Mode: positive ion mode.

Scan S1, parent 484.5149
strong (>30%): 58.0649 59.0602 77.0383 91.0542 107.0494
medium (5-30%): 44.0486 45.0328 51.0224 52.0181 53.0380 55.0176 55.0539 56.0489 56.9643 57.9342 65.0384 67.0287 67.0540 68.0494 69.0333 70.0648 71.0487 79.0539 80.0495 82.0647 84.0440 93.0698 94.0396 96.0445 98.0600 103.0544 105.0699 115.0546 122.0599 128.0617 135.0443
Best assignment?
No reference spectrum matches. No confident formula. Small ions: 122.0599 C7H8NO+, 115.0546 C9H7+, 107.0494 C7H7O+, 105.0699 C8H9+, 103.0544 C8H7+, 98.0600 C5H8NO+, 96.0445 C5H6NO+, 94.0396 C4H4N3+, 93.0698 C7H9+, 91.0542 C7H7+, 84.0440 C4H6NO+, 80.0495 C5H6N+, 79.0539 C6H7+, 77.0383 C6H5+, 70.0648 C4H8N+, 69.0333 C4H5O+, 68.0494 C4H6N+, 67.0540 C5H7+, 67.0287 C3H3N2+, 65.0384 C5H5+, 59.0602 C2H7N2+, 58.0649 C3H8N+, 55.0539 C4H7+, 55.0176 C3H3O+, 52.0181 C3H2N+. Often a marker: 91.0542 (benzyl or tropylium); isomers are possible. RT = 0.9 min

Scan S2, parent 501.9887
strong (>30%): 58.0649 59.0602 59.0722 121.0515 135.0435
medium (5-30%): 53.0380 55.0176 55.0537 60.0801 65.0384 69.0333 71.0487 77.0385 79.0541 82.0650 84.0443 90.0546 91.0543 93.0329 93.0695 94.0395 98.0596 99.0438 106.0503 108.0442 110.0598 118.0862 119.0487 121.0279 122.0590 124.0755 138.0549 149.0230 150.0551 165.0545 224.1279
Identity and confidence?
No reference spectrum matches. No confident formula. Small ions: 149.0230 C8H5O3+, 138.0549 C7H8NO2+, 124.0755 C7H10NO+, 118.0862 C5H12NO2+, 110.0598 C6H8NO+, 108.0442 C6H6NO+, 106.0503 C3H8NO3+, 99.0438 C5H7O2+, 98.0596 C5H8NO+, 93.0695 C7H9+, 91.0543 C7H7+, 90.0546 C3H8NO2+, 84.0443 C4H6NO+, 82.0650 C5H8N+, 79.0541 C6H7+, 77.0385 C6H5+, 71.0487 C4H7O+, 69.0333 C4H5O+, 65.0384 C5H5+, 59.0602 C2H7N2+, 58.0649 C3H8N+, 55.0176 C3H3O+. RT = 0.9 min

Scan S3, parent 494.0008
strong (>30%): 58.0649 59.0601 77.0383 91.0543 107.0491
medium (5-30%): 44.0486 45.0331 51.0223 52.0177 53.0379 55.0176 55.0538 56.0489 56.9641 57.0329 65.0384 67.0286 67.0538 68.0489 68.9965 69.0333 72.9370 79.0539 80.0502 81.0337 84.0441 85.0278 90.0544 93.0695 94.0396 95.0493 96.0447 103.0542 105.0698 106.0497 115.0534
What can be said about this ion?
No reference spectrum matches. No confident formula. Small ions: 107.0491 C7H7O+, 106.0497 C3H8NO3+, 105.0698 C8H9+, 103.0542 C8H7+, 96.0447 C5H6NO+, 95.0493 C6H7O+, 94.0396 C4H4N3+, 93.0695 C7H9+, 91.0543 C7H7+, 84.0441 C4H6NO+, 81.0337 C5H5O+, 79.0539 C6H7+, 77.0383 C6H5+, 69.0333 C4H5O+, 65.0384 C5H5+, 59.0601 C2H7N2+, 58.0649 C3H8N+, 55.0538 C4H7+, 55.0176 C3H3O+, 45.0331 C2H5O+. Often a marker: 91.0543 (benzyl or tropylium); isomers are possible. RT = 0.9 min

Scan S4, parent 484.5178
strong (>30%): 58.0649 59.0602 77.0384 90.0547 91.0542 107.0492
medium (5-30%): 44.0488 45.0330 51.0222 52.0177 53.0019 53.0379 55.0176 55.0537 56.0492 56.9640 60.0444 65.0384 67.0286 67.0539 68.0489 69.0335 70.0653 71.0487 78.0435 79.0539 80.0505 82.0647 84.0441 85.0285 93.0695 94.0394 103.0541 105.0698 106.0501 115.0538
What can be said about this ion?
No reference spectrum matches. No confident formula. Small ions: 107.0492 C7H7O+, 106.0501 C3H8NO3+, 105.0698 C8H9+, 103.0541 C8H7+, 93.0695 C7H9+, 91.0542 C7H7+, 90.0547 C3H8NO2+, 85.0285 C4H5O2+, 84.0441 C4H6NO+, 82.0647 C5H8N+, 79.0539 C6H7+, 77.0384 C6H5+, 70.0653 C4H8N+, 69.0335 C4H5O+, 67.0539 C5H7+, 65.0384 C5H5+, 60.0444 C2H6NO+, 59.0602 C2H7N2+, 58.0649 C3H8N+, 56.0492 C3H6N+, 55.0176 C3H3O+. Often a marker: 91.0542 (benzyl or tropylium); isomers are possible. RT = 1.0 min

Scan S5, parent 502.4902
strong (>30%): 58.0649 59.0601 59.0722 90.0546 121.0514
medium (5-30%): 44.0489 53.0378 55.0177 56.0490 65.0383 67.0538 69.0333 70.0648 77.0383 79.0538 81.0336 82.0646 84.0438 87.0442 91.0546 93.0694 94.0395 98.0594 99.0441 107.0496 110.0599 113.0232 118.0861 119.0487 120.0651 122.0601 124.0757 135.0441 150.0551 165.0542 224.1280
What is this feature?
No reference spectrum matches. No confident formula. Small ions: 124.0757 C7H10NO+, 122.0601 C7H8NO+, 121.0514 C5H5N4+, 118.0861 C5H12NO2+, 113.0232 C5H5O3+, 110.0599 C6H8NO+, 107.0496 C7H7O+, 99.0441 C5H7O2+, 91.0546 C7H7+, 90.0546 C3H8NO2+, 87.0442 C4H7O2+, 81.0336 C5H5O+, 77.0383 C6H5+, 70.0648 C4H8N+, 69.0333 C4H5O+, 65.0383 C5H5+, 59.0601 C2H7N2+, 58.0649 C3H8N+, 55.0177 C3H3O+. RT = 1.0 min

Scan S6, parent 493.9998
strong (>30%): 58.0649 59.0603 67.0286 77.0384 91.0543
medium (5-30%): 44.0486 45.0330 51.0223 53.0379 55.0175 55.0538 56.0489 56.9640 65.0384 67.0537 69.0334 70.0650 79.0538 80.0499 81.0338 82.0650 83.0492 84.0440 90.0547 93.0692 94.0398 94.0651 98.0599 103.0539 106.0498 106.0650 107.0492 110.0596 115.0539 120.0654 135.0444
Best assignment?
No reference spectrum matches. No confident formula. Small ions: 120.0654 C4H10NO3+, 115.0539 C9H7+, 107.0492 C7H7O+, 106.0650 C7H8N+, 106.0498 C3H8NO3+, 103.0539 C8H7+, 98.0599 C5H8NO+, 94.0651 C6H8N+, 94.0398 C4H4N3+, 91.0543 C7H7+, 90.0547 C3H8NO2+, 84.0440 C4H6NO+, 83.0492 C5H7O+, 82.0650 C5H8N+, 81.0338 C5H5O+, 80.0499 C5H6N+, 79.0538 C6H7+, 77.0384 C6H5+, 70.0650 C4H8N+, 69.0334 C4H5O+, 67.0286 C3H3N2+, 65.0384 C5H5+, 59.0603 C2H7N2+, 58.0649 C3H8N+, 55.0538 C4H7+, 55.0175 C3H3O+. Often a marker: 91.0543 (benzyl or tropylium); isomers are possible. RT = 1.0 min

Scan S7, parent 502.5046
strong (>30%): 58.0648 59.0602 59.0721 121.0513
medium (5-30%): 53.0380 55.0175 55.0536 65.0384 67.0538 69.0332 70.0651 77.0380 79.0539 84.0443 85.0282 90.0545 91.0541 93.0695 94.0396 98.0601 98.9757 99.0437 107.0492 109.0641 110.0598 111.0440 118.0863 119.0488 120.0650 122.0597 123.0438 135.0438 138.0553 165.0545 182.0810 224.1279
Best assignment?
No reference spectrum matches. No confident formula. Small ions: 138.0553 C7H8NO2+, 123.0438 C7H7O2+, 121.0513 C5H5N4+, 119.0488 C8H7O+, 118.0863 C5H12NO2+, 111.0440 C6H7O2+, 110.0598 C6H8NO+, 107.0492 C7H7O+, 99.0437 C5H7O2+, 98.0601 C5H8NO+, 94.0396 C4H4N3+, 93.0695 C7H9+, 91.0541 C7H7+, 85.0282 C4H5O2+, 84.0443 C4H6NO+, 79.0539 C6H7+, 70.0651 C4H8N+, 69.0332 C4H5O+, 67.0538 C5H7+, 65.0384 C5H5+, 59.0602 C2H7N2+, 58.0648 C3H8N+, 55.0175 C3H3O+. RT = 1.0 min

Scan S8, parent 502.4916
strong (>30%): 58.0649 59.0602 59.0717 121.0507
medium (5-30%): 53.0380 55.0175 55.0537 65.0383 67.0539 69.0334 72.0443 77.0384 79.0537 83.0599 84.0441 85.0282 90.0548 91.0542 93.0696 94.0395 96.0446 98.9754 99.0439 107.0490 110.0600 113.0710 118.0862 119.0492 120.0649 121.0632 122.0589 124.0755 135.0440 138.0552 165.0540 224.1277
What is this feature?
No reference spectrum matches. No confident formula. Small ions: 138.0552 C7H8NO2+, 124.0755 C7H10NO+, 121.0507 C5H5N4+, 118.0862 C5H12NO2+, 113.0710 C5H9N2O+, 110.0600 C6H8NO+, 107.0490 C7H7O+, 99.0439 C5H7O2+, 96.0446 C5H6NO+, 93.0696 C7H9+, 91.0542 C7H7+, 90.0548 C3H8NO2+, 85.0282 C4H5O2+, 84.0441 C4H6NO+, 77.0384 C6H5+, 72.0443 C3H6NO+, 69.0334 C4H5O+, 67.0539 C5H7+, 65.0383 C5H5+, 59.0602 C2H7N2+, 58.0649 C3H8N+, 55.0175 C3H3O+. RT = 1.0 min

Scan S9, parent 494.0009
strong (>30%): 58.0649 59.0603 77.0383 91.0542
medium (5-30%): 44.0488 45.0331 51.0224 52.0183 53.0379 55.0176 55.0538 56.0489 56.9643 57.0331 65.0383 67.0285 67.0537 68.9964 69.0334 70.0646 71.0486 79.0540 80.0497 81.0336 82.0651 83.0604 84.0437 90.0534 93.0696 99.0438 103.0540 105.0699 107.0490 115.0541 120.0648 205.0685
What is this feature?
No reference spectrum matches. No confident formula. Small ions: 115.0541 C9H7+, 107.0490 C7H7O+, 105.0699 C8H9+, 103.0540 C8H7+, 99.0438 C5H7O2+, 93.0696 C7H9+, 91.0542 C7H7+, 83.0604 C4H7N2+, 82.0651 C5H8N+, 81.0336 C5H5O+, 80.0497 C5H6N+, 79.0540 C6H7+, 77.0383 C6H5+, 69.0334 C4H5O+, 65.0383 C5H5+, 59.0603 C2H7N2+, 58.0649 C3H8N+, 57.0331 C3H5O+, 55.0538 C4H7+, 55.0176 C3H3O+, 52.0183 C3H2N+, 45.0331 C2H5O+. Often a marker: 91.0542 (benzyl or tropylium); isomers are possible. RT = 1.0 min

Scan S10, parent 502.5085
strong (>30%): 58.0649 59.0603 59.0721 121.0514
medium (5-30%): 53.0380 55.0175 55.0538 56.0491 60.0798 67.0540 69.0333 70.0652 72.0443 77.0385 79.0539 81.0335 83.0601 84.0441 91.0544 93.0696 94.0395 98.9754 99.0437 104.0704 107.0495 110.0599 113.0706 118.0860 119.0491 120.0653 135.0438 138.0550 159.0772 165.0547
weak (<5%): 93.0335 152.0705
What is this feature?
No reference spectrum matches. No confident formula. Small ions: 138.0550 C7H8NO2+, 121.0514 C5H5N4+, 120.0653 C4H10NO3+, 118.0860 C5H12NO2+, 113.0706 C5H9N2O+, 110.0599 C6H8NO+, 107.0495 C7H7O+, 104.0704 C4H10NO2+, 99.0437 C5H7O2+, 93.0696 C7H9+, 91.0544 C7H7+, 84.0441 C4H6NO+, 83.0601 C4H7N2+, 81.0335 C5H5O+, 79.0539 C6H7+, 77.0385 C6H5+, 72.0443 C3H6NO+, 70.0652 C4H8N+, 69.0333 C4H5O+, 67.0540 C5H7+, 59.0603 C2H7N2+, 58.0649 C3H8N+, 56.0491 C3H6N+, 55.0175 C3H3O+. RT = 1.0 min

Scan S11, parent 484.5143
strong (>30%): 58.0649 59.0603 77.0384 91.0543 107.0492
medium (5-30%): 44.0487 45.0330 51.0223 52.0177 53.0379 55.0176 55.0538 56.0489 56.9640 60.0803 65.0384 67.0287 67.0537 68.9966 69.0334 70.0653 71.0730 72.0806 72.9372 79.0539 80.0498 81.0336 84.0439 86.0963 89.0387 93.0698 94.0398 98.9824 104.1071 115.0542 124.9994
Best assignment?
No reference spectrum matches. No confident formula. Small ions: 115.0542 C9H7+, 107.0492 C7H7O+, 104.1071 C5H14NO+, 94.0398 C4H4N3+, 93.0698 C7H9+, 91.0543 C7H7+, 89.0387 C7H5+, 86.0963 C5H12N+, 81.0336 C5H5O+, 80.0498 C5H6N+, 79.0539 C6H7+, 77.0384 C6H5+, 72.0806 C4H10N+, 70.0653 C4H8N+, 69.0334 C4H5O+, 67.0287 C3H3N2+, 65.0384 C5H5+, 59.0603 C2H7N2+, 58.0649 C3H8N+, 55.0538 C4H7+, 55.0176 C3H3O+, 52.0177 C3H2N+. Often a marker: 91.0543 (benzyl or tropylium), 86.0963 (leucine or isoleucine immonium); isomers are possible. RT = 1.0 min

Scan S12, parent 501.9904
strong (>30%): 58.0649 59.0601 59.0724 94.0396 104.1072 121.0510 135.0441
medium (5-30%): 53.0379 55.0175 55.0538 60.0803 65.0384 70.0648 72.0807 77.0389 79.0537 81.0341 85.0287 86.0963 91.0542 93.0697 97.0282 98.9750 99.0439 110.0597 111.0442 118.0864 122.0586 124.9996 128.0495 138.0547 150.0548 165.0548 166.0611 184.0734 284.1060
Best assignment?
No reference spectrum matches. No confident formula. Small ions: 150.0548 C8H8NO2+, 138.0547 C7H8NO2+, 128.0495 C9H6N+, 121.0510 C5H5N4+, 118.0864 C5H12NO2+, 111.0442 C6H7O2+, 110.0597 C6H8NO+, 104.1072 C5H14NO+, 99.0439 C5H7O2+, 97.0282 C5H5O2+, 94.0396 C4H4N3+, 93.0697 C7H9+, 91.0542 C7H7+, 86.0963 C5H12N+, 85.0287 C4H5O2+, 77.0389 C6H5+, 72.0807 C4H10N+, 70.0648 C4H8N+, 65.0384 C5H5+, 59.0601 C2H7N2+, 58.0649 C3H8N+, 55.0538 C4H7+, 55.0175 C3H3O+. Often a marker: 104.1072 (choline), 70.0648 (proline immonium); isomers are possible. RT = 1.0 min

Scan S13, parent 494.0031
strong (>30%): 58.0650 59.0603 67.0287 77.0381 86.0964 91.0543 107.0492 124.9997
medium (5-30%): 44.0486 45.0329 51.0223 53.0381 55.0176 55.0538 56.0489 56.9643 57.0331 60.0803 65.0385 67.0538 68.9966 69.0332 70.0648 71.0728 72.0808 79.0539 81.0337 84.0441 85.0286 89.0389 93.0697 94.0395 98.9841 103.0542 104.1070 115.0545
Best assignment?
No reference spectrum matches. No confident formula. Small ions: 115.0545 C9H7+, 107.0492 C7H7O+, 104.1070 C5H14NO+, 103.0542 C8H7+, 93.0697 C7H9+, 91.0543 C7H7+, 89.0389 C7H5+, 86.0964 C5H12N+, 85.0286 C4H5O2+, 84.0441 C4H6NO+, 81.0337 C5H5O+, 79.0539 C6H7+, 72.0808 C4H10N+, 70.0648 C4H8N+, 69.0332 C4H5O+, 67.0287 C3H3N2+, 65.0385 C5H5+, 59.0603 C2H7N2+, 58.0650 C3H8N+, 57.0331 C3H5O+, 55.0538 C4H7+, 55.0176 C3H3O+. Often a marker: 104.1070 (choline), 91.0543 (benzyl or tropylium), 86.0964 (leucine or isoleucine immonium); isomers are possible. RT = 1.0 min

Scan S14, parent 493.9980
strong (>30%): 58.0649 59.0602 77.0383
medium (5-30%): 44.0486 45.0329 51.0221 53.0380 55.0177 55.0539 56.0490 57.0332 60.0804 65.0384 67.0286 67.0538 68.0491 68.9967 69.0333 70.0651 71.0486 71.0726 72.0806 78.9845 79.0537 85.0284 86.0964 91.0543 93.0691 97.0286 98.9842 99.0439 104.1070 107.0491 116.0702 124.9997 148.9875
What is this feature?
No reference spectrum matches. No confident formula. Small ions: 107.0491 C7H7O+, 104.1070 C5H14NO+, 99.0439 C5H7O2+, 97.0286 C5H5O2+, 91.0543 C7H7+, 86.0964 C5H12N+, 85.0284 C4H5O2+, 77.0383 C6H5+, 72.0806 C4H10N+, 70.0651 C4H8N+, 69.0333 C4H5O+, 68.0491 C4H6N+, 65.0384 C5H5+, 60.0804 C3H10N+, 59.0602 C2H7N2+, 58.0649 C3H8N+, 57.0332 C3H5O+, 55.0539 C4H7+, 55.0177 C3H3O+. Often a marker: 91.0543 (benzyl or tropylium), 86.0964 (leucine or isoleucine immonium), 70.0651 (proline immonium); isomers are possible. RT = 1.1 min

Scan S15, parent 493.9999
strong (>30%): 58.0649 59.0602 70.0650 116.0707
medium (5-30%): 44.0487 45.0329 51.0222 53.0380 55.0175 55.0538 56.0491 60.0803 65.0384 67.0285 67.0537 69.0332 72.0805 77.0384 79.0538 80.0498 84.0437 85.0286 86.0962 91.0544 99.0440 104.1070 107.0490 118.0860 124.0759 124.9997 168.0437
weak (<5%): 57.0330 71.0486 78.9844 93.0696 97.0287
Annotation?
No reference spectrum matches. No confident formula. Small ions: 124.0759 C7H10NO+, 118.0860 C5H12NO2+, 116.0707 C5H10NO2+, 107.0490 C7H7O+, 104.1070 C5H14NO+, 99.0440 C5H7O2+, 91.0544 C7H7+, 86.0962 C5H12N+, 85.0286 C4H5O2+, 80.0498 C5H6N+, 77.0384 C6H5+, 72.0805 C4H10N+, 70.0650 C4H8N+, 69.0332 C4H5O+, 65.0384 C5H5+, 59.0602 C2H7N2+, 58.0649 C3H8N+, 56.0491 C3H6N+, 55.0538 C4H7+, 55.0175 C3H3O+. Often a marker: 91.0544 (benzyl or tropylium), 70.0650 (proline immonium); isomers are possible. RT = 1.1 min

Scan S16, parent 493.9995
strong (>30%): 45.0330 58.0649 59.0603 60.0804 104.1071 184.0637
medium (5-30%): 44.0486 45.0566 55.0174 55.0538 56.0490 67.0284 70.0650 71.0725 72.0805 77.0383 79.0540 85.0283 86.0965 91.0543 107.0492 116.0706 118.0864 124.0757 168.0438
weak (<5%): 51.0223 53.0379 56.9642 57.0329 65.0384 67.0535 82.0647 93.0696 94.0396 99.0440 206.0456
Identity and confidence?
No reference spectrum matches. No confident formula. Small ions: 124.0757 C7H10NO+, 118.0864 C5H12NO2+, 116.0706 C5H10NO2+, 107.0492 C7H7O+, 104.1071 C5H14NO+, 91.0543 C7H7+, 86.0965 C5H12N+, 85.0283 C4H5O2+, 79.0540 C6H7+, 77.0383 C6H5+, 72.0805 C4H10N+, 70.0650 C4H8N+, 60.0804 C3H10N+, 59.0603 C2H7N2+, 58.0649 C3H8N+. Often a marker: 104.1071 (choline), 70.0650 (proline immonium); isomers are possible. RT = 1.1 min

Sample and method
Species named by the depositors: Water
Method: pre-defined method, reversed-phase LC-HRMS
Material: river water passive sampler extract
